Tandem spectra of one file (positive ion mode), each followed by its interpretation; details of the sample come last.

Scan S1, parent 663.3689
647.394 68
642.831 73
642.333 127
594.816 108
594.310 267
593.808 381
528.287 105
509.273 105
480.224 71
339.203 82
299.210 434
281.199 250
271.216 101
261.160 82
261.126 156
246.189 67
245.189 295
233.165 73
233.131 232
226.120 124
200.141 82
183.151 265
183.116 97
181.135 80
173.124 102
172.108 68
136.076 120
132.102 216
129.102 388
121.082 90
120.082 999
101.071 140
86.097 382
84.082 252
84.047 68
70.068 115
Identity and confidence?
Low-mass fragments fit 172.108 C7H14N3O2+, 136.076 C8H10NO+, 132.102 C6H14NO2+, 101.071 C4H9N2O+, 86.097 C5H12N+, 84.082 C5H10N+. Possible markers: 86.097 (leucine or isoleucine immonium), 84.082 (lysine or pipecolate immonium). No formula scored well. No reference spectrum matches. RT 4.6 min.

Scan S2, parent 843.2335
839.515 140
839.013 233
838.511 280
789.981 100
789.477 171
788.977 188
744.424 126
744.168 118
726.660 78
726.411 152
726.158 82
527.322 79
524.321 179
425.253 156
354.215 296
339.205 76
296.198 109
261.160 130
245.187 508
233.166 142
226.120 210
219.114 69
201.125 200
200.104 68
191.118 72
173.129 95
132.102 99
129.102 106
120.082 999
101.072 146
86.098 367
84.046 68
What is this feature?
Low-mass fragments fit 132.102 C6H14NO2+, 101.072 C4H9N2O+. No formula scored well. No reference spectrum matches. RT 4.7 min.

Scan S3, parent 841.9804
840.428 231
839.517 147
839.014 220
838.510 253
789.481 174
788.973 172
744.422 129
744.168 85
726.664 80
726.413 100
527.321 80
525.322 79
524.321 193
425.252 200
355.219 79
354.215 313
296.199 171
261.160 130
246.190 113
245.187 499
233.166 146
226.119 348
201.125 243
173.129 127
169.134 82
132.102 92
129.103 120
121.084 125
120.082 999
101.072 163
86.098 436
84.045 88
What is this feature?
Low-mass fragments fit 132.102 C6H14NO2+, 86.098 C5H12N+, 84.045 C4H6NO+. Possible markers: 86.098 (leucine or isoleucine immonium). No formula scored well. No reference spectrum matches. RT 4.7 min.

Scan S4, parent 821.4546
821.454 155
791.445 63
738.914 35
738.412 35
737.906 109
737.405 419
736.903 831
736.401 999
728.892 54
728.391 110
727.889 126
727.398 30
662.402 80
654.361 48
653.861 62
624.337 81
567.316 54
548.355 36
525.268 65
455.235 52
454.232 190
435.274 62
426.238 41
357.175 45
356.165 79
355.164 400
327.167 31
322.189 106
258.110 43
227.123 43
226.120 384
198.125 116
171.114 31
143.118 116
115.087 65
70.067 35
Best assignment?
Low-mass fragments fit 143.118 C7H15N2O+, 115.087 C5H11N2O+. No formula scored well. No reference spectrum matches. RT 4.7 min.

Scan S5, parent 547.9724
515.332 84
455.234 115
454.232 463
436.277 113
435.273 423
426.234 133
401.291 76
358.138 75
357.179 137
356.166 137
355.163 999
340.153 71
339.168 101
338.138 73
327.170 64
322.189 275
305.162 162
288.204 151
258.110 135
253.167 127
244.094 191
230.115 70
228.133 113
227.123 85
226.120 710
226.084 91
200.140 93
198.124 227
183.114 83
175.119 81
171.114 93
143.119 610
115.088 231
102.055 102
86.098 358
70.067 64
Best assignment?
Low-mass fragments fit 143.119 C7H15N2O+, 115.088 C5H11N2O+, 102.055 C4H8NO2+. No formula scored well. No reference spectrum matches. RT 4.7 min.

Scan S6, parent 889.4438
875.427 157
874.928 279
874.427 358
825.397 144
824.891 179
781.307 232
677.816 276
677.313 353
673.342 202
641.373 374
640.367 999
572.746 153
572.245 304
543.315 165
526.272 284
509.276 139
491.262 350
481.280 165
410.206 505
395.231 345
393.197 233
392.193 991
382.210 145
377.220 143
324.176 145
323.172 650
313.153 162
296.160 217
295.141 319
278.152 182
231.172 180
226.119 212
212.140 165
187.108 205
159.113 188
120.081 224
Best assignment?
Low-mass fragments fit 159.113 C7H15N2O2+. No formula scored well. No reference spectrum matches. RT 4.7 min.

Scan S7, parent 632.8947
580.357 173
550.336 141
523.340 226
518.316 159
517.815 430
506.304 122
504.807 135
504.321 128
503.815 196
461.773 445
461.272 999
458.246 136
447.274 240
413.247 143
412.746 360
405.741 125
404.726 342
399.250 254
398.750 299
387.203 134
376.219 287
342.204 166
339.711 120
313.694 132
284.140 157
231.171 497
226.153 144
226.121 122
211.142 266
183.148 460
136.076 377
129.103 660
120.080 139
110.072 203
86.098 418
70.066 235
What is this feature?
No formula scored well. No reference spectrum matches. RT 4.7 min.

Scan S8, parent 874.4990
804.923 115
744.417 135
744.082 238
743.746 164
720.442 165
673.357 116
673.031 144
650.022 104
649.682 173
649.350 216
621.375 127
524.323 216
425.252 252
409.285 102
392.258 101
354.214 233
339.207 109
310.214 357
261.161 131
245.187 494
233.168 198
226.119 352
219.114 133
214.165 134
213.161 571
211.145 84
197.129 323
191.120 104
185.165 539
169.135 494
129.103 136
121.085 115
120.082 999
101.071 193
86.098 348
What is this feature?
Low-mass fragments fit 101.071 C4H9N2O+. No formula scored well. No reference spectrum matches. RT 4.8 min.

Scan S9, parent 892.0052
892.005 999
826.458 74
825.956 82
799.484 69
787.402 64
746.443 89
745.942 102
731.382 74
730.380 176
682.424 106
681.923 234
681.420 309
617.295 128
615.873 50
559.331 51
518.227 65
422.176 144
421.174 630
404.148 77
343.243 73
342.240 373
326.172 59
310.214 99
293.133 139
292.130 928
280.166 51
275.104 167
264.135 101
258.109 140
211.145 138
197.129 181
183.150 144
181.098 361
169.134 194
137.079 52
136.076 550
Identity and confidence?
Low-mass fragments fit 169.134 C9H17N2O+, 136.076 C8H10NO+. Possible markers: 136.076 (tyrosine immonium). No formula scored well. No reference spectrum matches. RT 4.8 min.

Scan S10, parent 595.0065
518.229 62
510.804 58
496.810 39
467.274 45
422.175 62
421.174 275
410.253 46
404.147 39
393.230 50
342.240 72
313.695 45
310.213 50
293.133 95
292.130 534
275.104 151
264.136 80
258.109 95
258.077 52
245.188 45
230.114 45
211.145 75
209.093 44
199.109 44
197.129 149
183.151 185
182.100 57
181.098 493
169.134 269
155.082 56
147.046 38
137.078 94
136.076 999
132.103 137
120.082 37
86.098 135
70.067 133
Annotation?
Low-mass fragments fit 136.076 C8H10NO+, 132.103 C6H14NO2+. Possible markers: 136.076 (tyrosine immonium). No formula scored well. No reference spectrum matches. RT 4.8 min.

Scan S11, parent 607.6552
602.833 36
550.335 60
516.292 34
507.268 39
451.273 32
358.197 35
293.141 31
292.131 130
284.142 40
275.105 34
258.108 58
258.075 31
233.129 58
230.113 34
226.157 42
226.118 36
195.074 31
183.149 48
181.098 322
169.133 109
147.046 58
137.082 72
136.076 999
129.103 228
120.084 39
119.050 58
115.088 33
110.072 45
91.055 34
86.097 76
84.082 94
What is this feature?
Low-mass fragments fit 136.076 C8H10NO+, 86.097 C5H12N+. Possible markers: 136.076 (tyrosine immonium). No formula scored well. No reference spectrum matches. RT 4.8 min.

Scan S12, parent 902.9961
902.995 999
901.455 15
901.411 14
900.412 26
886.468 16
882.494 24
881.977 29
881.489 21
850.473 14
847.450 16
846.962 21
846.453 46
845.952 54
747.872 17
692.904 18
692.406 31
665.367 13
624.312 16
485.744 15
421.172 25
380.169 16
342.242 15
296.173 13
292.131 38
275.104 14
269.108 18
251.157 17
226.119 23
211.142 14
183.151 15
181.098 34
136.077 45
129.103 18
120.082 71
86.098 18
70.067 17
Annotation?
No formula scored well. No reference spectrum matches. RT 4.8 min.

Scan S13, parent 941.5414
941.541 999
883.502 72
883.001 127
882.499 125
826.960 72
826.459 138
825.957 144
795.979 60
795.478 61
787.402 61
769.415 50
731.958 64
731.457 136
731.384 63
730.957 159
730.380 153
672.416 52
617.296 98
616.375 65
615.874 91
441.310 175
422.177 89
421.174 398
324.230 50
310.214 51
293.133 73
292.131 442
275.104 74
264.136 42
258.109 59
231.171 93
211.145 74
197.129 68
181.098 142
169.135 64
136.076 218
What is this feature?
Low-mass fragments fit 169.135 C9H17N2O+, 136.076 C8H10NO+. Possible markers: 136.076 (tyrosine immonium). No formula scored well. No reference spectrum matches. RT 4.8 min.

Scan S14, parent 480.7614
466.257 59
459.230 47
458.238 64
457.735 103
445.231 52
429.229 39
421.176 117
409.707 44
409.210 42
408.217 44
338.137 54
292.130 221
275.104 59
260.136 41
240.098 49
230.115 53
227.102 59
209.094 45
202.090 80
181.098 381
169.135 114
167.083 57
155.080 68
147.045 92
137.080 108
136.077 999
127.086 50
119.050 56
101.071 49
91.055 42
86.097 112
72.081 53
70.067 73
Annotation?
Low-mass fragments fit 136.077 C8H10NO+, 86.097 C5H12N+, 72.081 C4H10N+. Possible markers: 136.077 (tyrosine immonium). No formula scored well. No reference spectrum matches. RT 4.9 min.

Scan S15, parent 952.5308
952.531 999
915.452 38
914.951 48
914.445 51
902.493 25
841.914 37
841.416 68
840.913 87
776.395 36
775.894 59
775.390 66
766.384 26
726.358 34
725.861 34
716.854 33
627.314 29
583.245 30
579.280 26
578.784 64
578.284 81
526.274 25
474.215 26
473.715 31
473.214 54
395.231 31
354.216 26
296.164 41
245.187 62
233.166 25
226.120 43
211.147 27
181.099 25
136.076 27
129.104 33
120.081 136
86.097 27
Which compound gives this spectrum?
Low-mass fragments fit 86.097 C5H12N+. Possible markers: 86.097 (leucine or isoleucine immonium). No formula scored well. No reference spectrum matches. RT 4.9 min.

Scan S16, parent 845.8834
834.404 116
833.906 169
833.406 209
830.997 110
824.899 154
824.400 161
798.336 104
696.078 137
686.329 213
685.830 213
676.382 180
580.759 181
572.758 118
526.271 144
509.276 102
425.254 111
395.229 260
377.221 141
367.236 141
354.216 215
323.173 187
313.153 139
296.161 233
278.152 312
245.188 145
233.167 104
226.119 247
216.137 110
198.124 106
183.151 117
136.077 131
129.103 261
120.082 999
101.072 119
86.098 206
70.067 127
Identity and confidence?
Low-mass fragments fit 136.077 C8H10NO+, 101.072 C4H9N2O+. No formula scored well. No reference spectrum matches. RT 4.9 min.

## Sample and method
Source given for the study: food metagenome
MS platform: maXis
Material: squaqquerello cheese
Method: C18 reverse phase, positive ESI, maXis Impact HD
Extract: ethanol-water (19:1)
Food source: complex
Title: GFOP - Food - Italy - Italy plate2
MassIVE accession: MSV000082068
